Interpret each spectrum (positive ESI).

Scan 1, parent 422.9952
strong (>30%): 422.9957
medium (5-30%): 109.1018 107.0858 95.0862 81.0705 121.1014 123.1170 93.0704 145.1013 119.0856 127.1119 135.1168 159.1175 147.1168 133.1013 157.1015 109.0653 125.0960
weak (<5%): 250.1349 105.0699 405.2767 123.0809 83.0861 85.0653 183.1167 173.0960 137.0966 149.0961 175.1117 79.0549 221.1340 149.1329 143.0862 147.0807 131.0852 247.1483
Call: Low-mass fragments fit 173.0960 C12H13O+, 149.1329 C11H17+, 149.0961 C10H13O+, 147.1168 C11H15+, 143.0862 C11H11+, 137.0966 C9H13O+, 135.1168 C10H15+, 127.1119 C8H15O+, 125.0960 C8H13O+, 123.1170 C9H15+, 123.0809 C8H11O+, 119.0856 C9H11+, 109.1018 C8H13+, 109.0653 C7H9O+, 107.0858 C8H11+, 105.0699 C8H9+, 95.0862 C7H11+, 93.0704 C7H9+, 85.0653 C5H9O+, 83.0861 C6H11+, 81.0705 C6H9+. Tentative formulas, best first: C14H17BrClN2O6+ (92% of fragment height). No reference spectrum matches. RT 11.1 min.

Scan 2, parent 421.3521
strong (>30%): 171.1381 [C10H19O2+] 172.1414 89.0603
medium (5-30%): 133.0862 85.1018 [C6H13+] 341.2660
weak (<5%): 109.1015 [C8H13+] 81.0707 [C6H9+] 173.0957 95.0861 107.0859 239.1477 177.1124 93.0705 83.0861 121.1012 195.1207 145.1016 403.2989
Call: Ion C23H49O6+, likely [M+H]+ of C23H48O6; structure open. RT 11.1 min.
Chance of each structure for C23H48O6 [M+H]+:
  0.26 2-[2-[2-[2-(2-tridecoxyethoxy)ethoxy]ethoxy]ethoxy]ethanol, CCCCCCCCCCCCCOCCOCCOCCOCCOCCO
  0.74 something else

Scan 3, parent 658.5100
strong (>30%): 89.0603 [C4H9O2+] 133.0860
medium (5-30%): 85.1017 [C6H13+] 177.1124 [C8H17O4+] 87.0446 [C4H7O2+] 117.0913 [C6H13O2+] 121.1014
weak (<5%): 107.0860 [C8H11+] 95.0860 [C7H11+] 149.0961 [C10H13O+] 185.1339 [C14H17+] 315.2897 [C19H39O3+] 93.0704 [C7H9+] 389.9830 306.9668 271.2615 111.1166 459.2815 159.0797 121.0654 294.2411 222.9663 123.0801 188.0573 111.0804 218.7798 81.0704 83.0856 159.1180 205.1236 126.9199 227.9075
Call: Ion C33H72NO11+, likely [M+NH4]+ of C33H68O11; structure open. Class: Organooxygen compounds. RT 11.0 min.
Chance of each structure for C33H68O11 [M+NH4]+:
  0.22 C13-Alcohol-10-ethoxylate, CCCCCCCCCCCCCOCCOCCOCCOCCOCCOCCOCCOCCOCCOCCO
  0.20 CCCCCCCCCCCC(C)OCCOCCOCCOCCOCCOCCOCCOCCOCCOCCO
  0.05 CC(C)CCCCCCCCCCOCCOCCOCCOCCOCCOCCOCCOCCOCCOCCO
  0.53 something else

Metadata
Source given for the study: environmental samples
Instrument: Q Exactive
Preparation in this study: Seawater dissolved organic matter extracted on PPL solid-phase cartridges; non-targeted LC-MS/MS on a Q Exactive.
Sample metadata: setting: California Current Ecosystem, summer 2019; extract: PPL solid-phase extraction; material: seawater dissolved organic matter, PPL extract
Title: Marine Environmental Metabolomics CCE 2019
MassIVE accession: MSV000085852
